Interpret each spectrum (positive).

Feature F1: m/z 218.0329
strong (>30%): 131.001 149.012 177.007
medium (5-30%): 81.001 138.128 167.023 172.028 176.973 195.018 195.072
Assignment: Likely metal adduct ion. A better scan would help confirm this. RT 210 s.

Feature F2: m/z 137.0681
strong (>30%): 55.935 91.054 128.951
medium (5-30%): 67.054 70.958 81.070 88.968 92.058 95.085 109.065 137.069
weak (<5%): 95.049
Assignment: By mass alone: 67.054 C5H7+. RT 214 s.

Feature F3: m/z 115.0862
strong (>30%): 115.087 [C5H11N2O+ precursor]
medium (5-30%): 58.065 [C3H8N+ (loss of C2H3NO)] 87.092 [C4H11N2+ (loss of CO)]
weak (<5%): 56.050 [C3H6N+ (loss of C2H5NO)]
Assignment: Tentatively 1,3-Dimethyl-2-imidazolidinone, CN1CCN(C)C1=O (C5H10N2O, [M+H]+). RT 212 s.
Possible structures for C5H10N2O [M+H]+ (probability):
- 68% 1,3-Dimethyl-2-imidazolidinone, CN1CCN(C)C1=O
- 7% 1-methylpiperazin-2-one, CN1CCNCC1=O
- 25% not listed

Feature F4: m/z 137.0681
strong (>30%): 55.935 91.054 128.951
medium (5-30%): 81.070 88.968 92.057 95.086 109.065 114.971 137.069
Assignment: No annotation. RT 208 s.

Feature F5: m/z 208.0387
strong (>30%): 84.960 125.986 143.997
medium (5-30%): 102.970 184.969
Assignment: Likely calcium adduct ion: CaC7H10N3O2+. RT 214 s.

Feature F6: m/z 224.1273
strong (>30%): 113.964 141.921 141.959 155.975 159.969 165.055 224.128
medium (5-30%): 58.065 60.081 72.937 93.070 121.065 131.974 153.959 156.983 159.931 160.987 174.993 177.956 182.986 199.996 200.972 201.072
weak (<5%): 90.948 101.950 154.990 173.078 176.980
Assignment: The ion is C12H18NO3+. A better scan would help confirm this. Some main peaks are unassigned, so the spectrum may be mixed. RT 210 s.

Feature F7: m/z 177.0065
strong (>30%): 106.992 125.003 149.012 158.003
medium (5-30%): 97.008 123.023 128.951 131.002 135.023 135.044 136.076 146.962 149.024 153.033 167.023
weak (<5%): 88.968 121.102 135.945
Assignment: Likely calcium adduct ion: CaC5H8NO2Na+. RT 211 s.

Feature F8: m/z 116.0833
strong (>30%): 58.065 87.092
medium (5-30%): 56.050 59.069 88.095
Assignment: By mass alone: 58.065 C3H8N+, 56.050 C3H6N+. RT 212 s.

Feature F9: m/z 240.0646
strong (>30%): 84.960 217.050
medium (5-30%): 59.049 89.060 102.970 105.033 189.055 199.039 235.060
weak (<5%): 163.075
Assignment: Likely calcium adduct ion: CaC8H14N3O3+. RT 212 s.

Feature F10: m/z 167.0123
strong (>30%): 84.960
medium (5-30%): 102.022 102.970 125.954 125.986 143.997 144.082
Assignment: Likely calcium adduct ion: CaC5H7N2O2+. RT 213 s.

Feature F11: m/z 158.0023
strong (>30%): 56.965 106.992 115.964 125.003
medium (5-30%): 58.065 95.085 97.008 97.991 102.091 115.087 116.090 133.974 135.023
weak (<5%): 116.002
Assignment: Likely calcium adduct ion: CaC6H4N3+. RT 209 s.

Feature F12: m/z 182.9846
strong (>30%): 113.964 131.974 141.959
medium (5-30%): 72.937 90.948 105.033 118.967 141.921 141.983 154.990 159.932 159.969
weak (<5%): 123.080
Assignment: Likely inorganic or metal-containing ion. RT 213 s.

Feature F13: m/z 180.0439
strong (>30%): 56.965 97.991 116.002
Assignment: Likely calcium adduct ion: CaC6H10N3O+. RT 213 s.

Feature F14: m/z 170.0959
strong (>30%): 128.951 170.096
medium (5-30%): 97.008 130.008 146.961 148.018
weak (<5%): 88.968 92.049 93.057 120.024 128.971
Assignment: Best ion formula, uncertain: C12H12N+. RT 209 s.

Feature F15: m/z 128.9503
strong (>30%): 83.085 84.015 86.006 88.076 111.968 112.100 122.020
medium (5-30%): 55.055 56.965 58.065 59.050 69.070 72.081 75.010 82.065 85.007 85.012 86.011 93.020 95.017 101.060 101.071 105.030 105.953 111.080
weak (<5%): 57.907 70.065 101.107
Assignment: Likely inorganic or metal-containing ion. A better scan would help confirm this. RT 209 s.

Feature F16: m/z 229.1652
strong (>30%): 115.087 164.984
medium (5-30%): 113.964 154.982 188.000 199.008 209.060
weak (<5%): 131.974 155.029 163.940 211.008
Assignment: Best ion formula, uncertain: C10H21N4O2+. The call may need more than this one scan. RT 214 s.

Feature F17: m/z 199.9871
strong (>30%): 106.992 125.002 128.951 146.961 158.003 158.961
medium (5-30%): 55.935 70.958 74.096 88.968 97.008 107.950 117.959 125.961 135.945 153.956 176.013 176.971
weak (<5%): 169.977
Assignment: Likely iron adduct ion: FeC5H8N2O3+. RT 214 s.

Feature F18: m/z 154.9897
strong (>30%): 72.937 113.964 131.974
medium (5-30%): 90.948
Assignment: Likely inorganic or metal-containing ion. RT 213 s.

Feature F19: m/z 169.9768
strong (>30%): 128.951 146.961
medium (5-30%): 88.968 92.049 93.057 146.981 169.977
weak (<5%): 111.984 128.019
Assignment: Likely inorganic or metal-containing ion. RT 211 s.

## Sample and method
Instrument: Q Exactive
Run type: blank
Method: LC-MS/MS, Q Exactive, DDA
Study: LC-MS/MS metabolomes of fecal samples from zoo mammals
Tags: Feces
